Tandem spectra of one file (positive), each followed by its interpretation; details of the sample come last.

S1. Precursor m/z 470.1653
381.109   65
355.130   67
302.103   72
284.090   56 C11H19KNO5+
243.030   73
225.018   83
110.071   100 C5H8N3+
86.097   66 C5H12N+
84.081   55 C5H10N+
72.081   51 C4H10N+
Annotation: C17H29KN5O8+; most likely C17H29N5O8 as [M+K]+. No structure assigned. This ion alone may not settle the call. The spectrum may be mixed. Eluted at 4.7 min. CE 32.

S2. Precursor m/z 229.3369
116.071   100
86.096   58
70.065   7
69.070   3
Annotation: No confident formula. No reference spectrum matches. The spectrum may be mixed. Eluted at 4.7 min. CE 32.

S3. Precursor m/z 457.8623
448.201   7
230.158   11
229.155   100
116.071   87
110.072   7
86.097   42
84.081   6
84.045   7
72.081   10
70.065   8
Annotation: Fragments with one fitting formula: 116.071 C5H10NO2+, 110.072 C5H8N3+, 86.097 C5H12N+, 84.081 C5H10N+, 84.045 C4H6NO+, 72.081 C4H10N+, 70.065 C4H8N+. Often a marker: 86.097 (leucine or isoleucine immonium); isomers are possible. No confident formula. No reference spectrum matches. Eluted at 4.7 min. CE 32.

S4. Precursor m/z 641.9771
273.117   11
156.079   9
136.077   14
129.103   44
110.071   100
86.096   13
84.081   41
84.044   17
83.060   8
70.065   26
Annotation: Fragments with one fitting formula: 129.103 C6H13N2O+, 110.071 C5H8N3+, 86.096 C5H12N+, 84.081 C5H10N+, 84.044 C4H6NO+, 83.060 C4H7N2+, 70.065 C4H8N+. Often a marker: 110.071 (histidine immonium), 84.081 (lysine or pipecolate immonium), 84.044 (glutamate or glutamine fragment); isomers are possible. No confident formula. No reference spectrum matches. Eluted at 4.7 min. CE 32.

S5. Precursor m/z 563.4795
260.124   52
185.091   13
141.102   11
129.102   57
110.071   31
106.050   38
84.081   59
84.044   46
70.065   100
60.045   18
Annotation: Fragments with one fitting formula: 141.102 C7H13N2O+, 129.102 C6H13N2O+, 110.071 C5H8N3+, 106.050 C3H8NO3+, 84.081 C5H10N+, 84.044 C4H6NO+, 70.065 C4H8N+, 60.045 C2H6NO+. Often a marker: 110.071 (histidine immonium), 84.081 (lysine or pipecolate immonium), 84.044 (glutamate or glutamine fragment); isomers are possible. Ranked ion formulas (unconfirmed): C34H63N2O4+ (score 0.10, explains 75%). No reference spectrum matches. The spectrum may be mixed. Eluted at 4.7 min. CE 32.

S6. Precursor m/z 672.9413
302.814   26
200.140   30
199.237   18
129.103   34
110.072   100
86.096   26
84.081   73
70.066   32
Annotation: Fragments with one fitting formula: 129.103 C6H13N2O+, 110.072 C5H8N3+, 86.096 C5H12N+, 84.081 C5H10N+, 70.066 C4H8N+. Often a marker: 110.072 (histidine immonium), 86.096 (leucine or isoleucine immonium), 84.081 (lysine or pipecolate immonium); isomers are possible. No confident formula. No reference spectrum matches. Eluted at 4.7 min. CE 32.

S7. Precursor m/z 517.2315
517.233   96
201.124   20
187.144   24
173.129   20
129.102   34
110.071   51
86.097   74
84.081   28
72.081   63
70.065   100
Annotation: Fragments with one fitting formula: 173.129 C8H17N2O2+, 129.102 C6H13N2O+, 110.071 C5H8N3+, 86.097 C5H12N+, 84.081 C5H10N+, 72.081 C4H10N+, 70.065 C4H8N+. Often a marker: 110.071 (histidine immonium), 86.097 (leucine or isoleucine immonium), 84.081 (lysine or pipecolate immonium); isomers are possible. No confident formula. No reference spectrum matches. Eluted at 4.7 min. CE 32.

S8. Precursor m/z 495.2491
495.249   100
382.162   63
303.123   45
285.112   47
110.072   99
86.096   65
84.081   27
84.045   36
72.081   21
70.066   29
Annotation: Fragments with one fitting formula: 110.072 C5H8N3+, 86.096 C5H12N+, 84.081 C5H10N+, 84.045 C4H6NO+, 72.081 C4H10N+, 70.066 C4H8N+. Often a marker: 110.072 (histidine immonium), 86.096 (leucine or isoleucine immonium), 84.081 (lysine or pipecolate immonium); isomers are possible. No confident formula. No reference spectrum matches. Eluted at 4.7 min. CE 32.

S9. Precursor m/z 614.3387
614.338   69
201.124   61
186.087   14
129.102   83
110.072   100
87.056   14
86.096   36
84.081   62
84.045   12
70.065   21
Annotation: Fragments with one fitting formula: 129.102 C6H13N2O+, 110.072 C5H8N3+, 87.056 C3H7N2O+, 86.096 C5H12N+, 84.081 C5H10N+, 84.045 C4H6NO+, 70.065 C4H8N+. Often a marker: 110.072 (histidine immonium), 86.096 (leucine or isoleucine immonium), 84.081 (lysine or pipecolate immonium); isomers are possible. Ranked ion formulas (unconfirmed): C28H48N5O10+ (score 0.08, explains 90%). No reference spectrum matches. Eluted at 4.8 min. CE 32.

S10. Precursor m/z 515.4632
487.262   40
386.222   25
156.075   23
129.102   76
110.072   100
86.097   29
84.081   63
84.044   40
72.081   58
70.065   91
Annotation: Fragments with one fitting formula: 129.102 C6H13N2O+, 110.072 C5H8N3+, 86.097 C5H12N+, 84.081 C5H10N+, 84.044 C4H6NO+, 72.081 C4H10N+, 70.065 C4H8N+. Often a marker: 110.072 (histidine immonium), 86.097 (leucine or isoleucine immonium), 84.081 (lysine or pipecolate immonium); isomers are possible. No confident formula. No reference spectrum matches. The spectrum may be mixed. Eluted at 4.9 min. CE 32.

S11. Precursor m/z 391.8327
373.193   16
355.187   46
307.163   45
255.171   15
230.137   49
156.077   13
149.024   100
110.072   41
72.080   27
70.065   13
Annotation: Fragments with one fitting formula: 110.072 C5H8N3+, 72.080 C4H10N+, 70.065 C4H8N+. Often a marker: 110.072 (histidine immonium); isomers are possible. No confident formula. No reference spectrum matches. The spectrum may be mixed. Eluted at 4.9 min. CE 32.

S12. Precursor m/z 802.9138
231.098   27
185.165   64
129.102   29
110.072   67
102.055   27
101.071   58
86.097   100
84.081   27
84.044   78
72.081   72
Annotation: Fragments with one fitting formula: 129.102 C6H13N2O+, 110.072 C5H8N3+, 102.055 C4H8NO2+, 101.071 C4H9N2O+, 86.097 C5H12N+, 84.081 C5H10N+, 84.044 C4H6NO+, 72.081 C4H10N+. Often a marker: 110.072 (histidine immonium), 86.097 (leucine or isoleucine immonium), 84.081 (lysine or pipecolate immonium); isomers are possible. No confident formula. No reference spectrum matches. Eluted at 4.9 min. CE 32.

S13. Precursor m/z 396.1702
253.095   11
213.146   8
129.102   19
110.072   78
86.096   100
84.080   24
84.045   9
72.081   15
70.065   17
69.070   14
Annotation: Ranked ion formulas (unconfirmed): C25H22N3O2+ (score 0.84, explains 84%). The first would be C25H21N3O2 as [M+H]+. Under C25H22N3O2+: assigned ions: 110.072 C5H8N3+, 86.096 C5H12N+, 84.080 C5H10N+, 84.045 C4H6NO+, 72.081 C4H10N+, 70.065 C4H8N+, 69.070 C5H9+. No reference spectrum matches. The spectrum may be mixed. Eluted at 4.9 min. CE 32.

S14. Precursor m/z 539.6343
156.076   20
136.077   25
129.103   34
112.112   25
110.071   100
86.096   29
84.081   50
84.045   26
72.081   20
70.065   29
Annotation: Fragments with one fitting formula: 129.103 C6H13N2O+, 112.112 C7H14N+, 110.071 C5H8N3+, 86.096 C5H12N+, 84.081 C5H10N+, 84.045 C4H6NO+, 72.081 C4H10N+, 70.065 C4H8N+. Often a marker: 110.071 (histidine immonium), 86.096 (leucine or isoleucine immonium), 84.081 (lysine or pipecolate immonium); isomers are possible. No confident formula. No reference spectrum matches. Eluted at 5.0 min. CE 32.

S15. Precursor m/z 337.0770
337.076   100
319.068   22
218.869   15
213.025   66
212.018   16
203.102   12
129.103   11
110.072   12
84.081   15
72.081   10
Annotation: Neutral losses: H2O to 319.068. Fragments with one fitting formula: 129.103 C6H13N2O+, 110.072 C5H8N3+, 84.081 C5H10N+, 72.081 C4H10N+. Often a marker: 110.072 (histidine immonium), 84.081 (lysine or pipecolate immonium); isomers are possible. Ranked ion formulas (unconfirmed): C9H19N2NaO8P+ (score 0.30, explains 57%). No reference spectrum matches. Eluted at 5.0 min. CE 32.

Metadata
Organism or sample type: Homo sapiens
Acquired on: Thermo Q Exactive HF-X Orbitrap
Study design: Pilot study testing the feasibility of untargeted metabolomics on human seminal plasma from a cohort on environmental effects on sperm and development. Samples are grouped by semen quality and live birth outcome, alongside NIST plasma reference material and pooled QC samples.
Preparation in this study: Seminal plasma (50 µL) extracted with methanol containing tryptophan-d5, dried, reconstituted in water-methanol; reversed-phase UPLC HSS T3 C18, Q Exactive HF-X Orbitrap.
Material: seminal plasma
Birth outcome: Not-live birth
Clinical group: normal semen quality
Run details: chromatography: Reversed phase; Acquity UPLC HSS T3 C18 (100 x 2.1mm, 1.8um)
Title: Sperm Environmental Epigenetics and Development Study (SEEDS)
